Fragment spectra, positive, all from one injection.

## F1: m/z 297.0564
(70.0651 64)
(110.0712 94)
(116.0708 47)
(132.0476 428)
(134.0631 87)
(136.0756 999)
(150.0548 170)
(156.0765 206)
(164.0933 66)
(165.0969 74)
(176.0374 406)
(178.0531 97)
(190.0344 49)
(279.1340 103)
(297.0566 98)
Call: By mass alone: 70.0651 C4H8N+. Formula candidates: C9H17N2O5S2+ (73% of fragment height). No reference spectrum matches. RT 396 s.

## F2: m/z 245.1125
(56.0497 80) (C3H6N+ (loss of C7H11NO5))
(70.0651 242) (C4H8N+ (loss of C6H9NO5))
(71.0602 178) (C3H7N2+ (loss of C7H10O5))
(88.0868 50)
(112.0756 76) (C6H10NO+ (loss of C4H7NO4))
(114.0912 113) (C6H12NO+ (loss of C4H5NO4))
(115.0864 509) (C5H11N2O+ (loss of C5H6O4))
(116.0704 141) (C5H10NO2+ (loss of C5H7NO3))
(127.0864 154) (C6H11N2O+ (loss of C4H6O4))
(139.0862 70) (C7H11N2O+ (loss of C3H6O4))
(140.0701 68) (C7H10NO2+ (loss of C3H7NO3))
(157.0969 693) (C7H13N2O2+ (loss of C3H4O3))
(158.0810 999) (C7H12NO3+ (loss of C3H5NO2))
(172.1077 210)
(175.1075 862) (C7H15N2O3+ (loss of C3H2O2))
(186.0754 44) (C8H12NO4+ (loss of C2H5NO))
(203.1498 254)
(214.1182 704)
Call: C10H17N2O5+; most likely C10H16N2O5 as [M+H]+. No structure assigned. Likely class: Carboxylic acids and derivatives. RT 396 s.

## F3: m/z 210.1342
(84.0808 11) (C5H10N+ (loss of C4H6N4O))
(124.0756 13) (C7H10NO+ (loss of C2H6N4))
(139.0615 16) (C5H7N4O+ (loss of C4H9N))
(150.0547 24)
(150.0771 28) (C6H8N5+ (loss of C3H8O))
(163.0974 47) (C8H11N4+ (loss of CH5NO))
(164.0701 37)
(164.0821 19) (C8H10N3O+ (loss of CH6N2))
(164.1067 14)
(174.0914 22)
(192.0650 50)
(192.1018 87)
(192.1240 242) (C9H14N5+ (loss of H2O))
(210.1341 999) (precursor)
Call: C9H16N5O+; most likely C9H15N5O as [M+H]+. No structure assigned. RT 397 s.
Chance of each structure for C9H15N5O [M+H]+: 0.10 minoxidil, N=c1nc(N2CCCCC2)cc(N)n1O | 0.90 not listed

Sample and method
Source: Homo sapiens
Material: urine
Method: LC-MS/MS positive, data-dependent MS2 setting IE2
Treatment: smokers
Study: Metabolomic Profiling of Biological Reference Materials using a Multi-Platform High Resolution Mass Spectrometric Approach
